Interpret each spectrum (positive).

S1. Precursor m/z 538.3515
104.0456 373; 120.0810 392; 145.0861 999 [C7H13O3+]; 145.1012 245 [C11H13+]; 146.0565 271; 166.0864 284 [C9H12NO2+]; 309.2572 331 [C23H33+]; 496.3116 524; 497.3192 222; 538.3480 162 [precursor]
-> Best ion formula, uncertain: C33H48NO5+. The call may need more than this one scan. Confidence 0.55. RT = 5.0 min.
Possible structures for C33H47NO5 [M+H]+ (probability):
CC(CCC(=O)NC(Cc1ccccc1)C(=O)O)C1CCC2C3CCC4CC(=O)CCC4(C)C3CC(O)C12C (in silico) 10%
7-oxophenylalaninolithocholic acid, CC(CCC(=O)NC(Cc1ccccc1)C(=O)O)C1CCC2C3C(=O)CC4CC(O)CCC4(C)C3CCC12C 3%
something else 87%

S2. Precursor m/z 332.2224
69.0703 311 [C5H9+]; 83.0858 114 [C6H11+]; 91.0544 103 [C7H7+]; 95.0857 96 [C7H11+]; 97.1014 125 [C7H13+]; 149.0600 999 [C9H9O2+ (C11H21NO lost)]; 150.0635 100; 208.0972 997 [C11H14NO3+ (C9H16 lost)]; 209.1006 103; 264.1595 181 [C15H22NO3+ (C5H8 lost)]
-> Best ion formula, uncertain: C20H30NO3+. Confidence 0.82. RT = 5.1 min

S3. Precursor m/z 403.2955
67.0547 238 [C5H7+]; 81.0702 286 [C6H9+]; 114.0915 589 [C6H12NO+]; 131.1181 414 [C6H15N2O+]; 147.0806 292 [C10H11O+]; 163.0755 243 [C10H11O2+]; 175.0754 358 [C11H11O2+]; 273.1851 282 [C18H25O2+ (C6H14N2O lost)]; 369.2427 283; 403.2956 999 [precursor]
-> Best ion formula, uncertain: C24H39N2O3+. Confidence 0.52. RT = 4.8 min

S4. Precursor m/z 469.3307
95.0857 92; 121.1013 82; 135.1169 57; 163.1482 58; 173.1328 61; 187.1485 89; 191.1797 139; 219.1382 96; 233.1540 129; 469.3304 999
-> Fragments with one fitting formula: 173.1328 C13H17+, 163.1482 C12H19+, 135.1169 C10H15+, 121.1013 C9H13+, 95.0857 C7H11+. No formula scored well. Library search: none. RT = 5.1 min

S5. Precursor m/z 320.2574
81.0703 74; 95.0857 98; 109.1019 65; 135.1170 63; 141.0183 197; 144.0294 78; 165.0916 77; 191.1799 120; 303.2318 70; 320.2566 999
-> Losses from the precursor: NH3 to 303.2318. Fragments with one fitting formula: 165.0916 C10H13O2+, 135.1170 C10H15+, 109.1019 C8H13+, 95.0857 C7H11+, 81.0703 C6H9+. No formula scored well. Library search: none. RT = 5.0 min

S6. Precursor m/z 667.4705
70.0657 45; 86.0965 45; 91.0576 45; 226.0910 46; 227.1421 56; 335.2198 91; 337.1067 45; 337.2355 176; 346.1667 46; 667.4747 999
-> Fragments with one fitting formula: 86.0965 C5H12N+, 70.0657 C4H8N+. Often a marker: 86.0965 (leucine or isoleucine immonium), 70.0657 (proline immonium); isomers are possible. No formula scored well. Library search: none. RT = 5.0 min

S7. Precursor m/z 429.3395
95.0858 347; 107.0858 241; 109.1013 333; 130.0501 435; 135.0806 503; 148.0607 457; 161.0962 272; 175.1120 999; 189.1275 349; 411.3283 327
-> Losses from the precursor: H2O to 411.3283. Fragments with one fitting formula: 135.0806 C9H11O+, 130.0501 C5H8NO3+, 109.1013 C8H13+, 107.0858 C8H11+, 95.0858 C7H11+. No formula scored well. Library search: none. RT = 5.1 min

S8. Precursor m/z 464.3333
90.0551 979 [C3H8NO2+]; 107.0857 145 [C8H11+]; 135.1170 154 [C10H15+]; 172.0974 139 [C8H14NO3+]; 215.1799 160 [C16H23+]; 229.1594 133 [C16H21O+]; 321.2577 232 [C24H33+ (CH14NNaO5 lost)]; 339.2689 402 [C24H35O+ (CH12NNaO4 lost)]; 428.3163 999; 429.3200 331
-> Best ion formula, uncertain: C25H47NNaO5+. Another ion of the same compound would help confirm this. Confidence 0.60. RT = 4.6 min

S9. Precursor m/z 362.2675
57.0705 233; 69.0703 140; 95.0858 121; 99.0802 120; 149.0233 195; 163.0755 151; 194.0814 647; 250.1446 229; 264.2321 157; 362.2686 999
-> Fragments with one fitting formula: 95.0858 C7H11+, 69.0703 C5H9+, 57.0705 C4H9+. Formula candidates: C22H36NO3+ (87% of fragment height). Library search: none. RT = 4.9 min

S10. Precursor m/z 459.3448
81.0702 608 [C6H9+]; 95.0857 708 [C7H11+]; 97.0650 481 [C6H9O+]; 107.0856 428 [C8H11+]; 109.1014 569 [C8H13+]; 147.1172 457 [C11H15+]; 149.0963 999 [C10H13O+]; 159.1172 594 [C12H15+]; 173.1325 481 [C13H17+]; 442.3341 521
-> C29H47O4+; most likely C29H46O4 as [M+H]+. No structure assigned. Confidence 0.76. RT = 4.8 min

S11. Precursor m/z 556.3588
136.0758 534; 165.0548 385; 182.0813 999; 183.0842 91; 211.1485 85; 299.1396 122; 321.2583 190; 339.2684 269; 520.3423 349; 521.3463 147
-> Fragments with one fitting formula: 136.0758 C8H10NO+. Often a marker: 136.0758 (tyrosine immonium); isomers are possible. No formula scored well. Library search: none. RT = 4.7 min

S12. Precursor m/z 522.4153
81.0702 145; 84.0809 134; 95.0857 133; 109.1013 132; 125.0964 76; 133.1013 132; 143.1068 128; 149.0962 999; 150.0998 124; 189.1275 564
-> Formula candidates: C31H56NO5+ (95% of fragment height). Under C31H56NO5+: fragments: 189.1275 C13H17O+, 149.0962 C10H13O+, 143.1068 C8H15O2+, 133.1013 C10H13+, 125.0964 C8H13O+, 109.1013 C8H13+, 95.0857 C7H11+, 81.0702 C6H9+. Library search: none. RT = 4.9 min

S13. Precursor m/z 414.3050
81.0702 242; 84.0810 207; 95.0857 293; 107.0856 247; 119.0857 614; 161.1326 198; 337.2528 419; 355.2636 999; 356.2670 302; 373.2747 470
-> Fragments with one fitting formula: 161.1326 C12H17+, 119.0857 C9H11+, 107.0856 C8H11+, 95.0857 C7H11+, 84.0810 C5H10N+, 81.0702 C6H9+. Often a marker: 84.0810 (lysine or pipecolate immonium); isomers are possible. No formula scored well. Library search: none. RT = 4.9 min

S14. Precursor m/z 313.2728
55.0548 409 [C4H7+]; 67.0547 500 [C5H7+]; 69.0703 984 [C5H9+]; 81.0702 920 [C6H9+]; 83.0858 999 [C6H11+]; 95.0857 920 [C7H11+]; 97.1014 919 [C7H13+]; 109.1013 621 [C8H13+]; 121.1013 455 [C9H13+ (C10H24O3 lost)]; 135.1170 471 [C10H15+ (C9H22O3 lost)]
-> A weak lead: FA 18:1;O methyl ester, C19H36O3, [M+H]+. Confidence 0.83. RT = 5.1 min

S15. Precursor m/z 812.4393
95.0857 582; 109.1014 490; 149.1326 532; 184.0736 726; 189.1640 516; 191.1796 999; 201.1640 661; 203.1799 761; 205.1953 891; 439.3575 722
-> Fragments with one fitting formula: 149.1326 C11H17+, 109.1014 C8H13+, 95.0857 C7H11+. No formula scored well. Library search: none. RT = 4.9 min

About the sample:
Organism: Mus musculus
Instrument: QExactive
Material: feces
Strain: DBA/2J
Time: 1 week
Data set: Mouse Paroxetine administration
MassIVE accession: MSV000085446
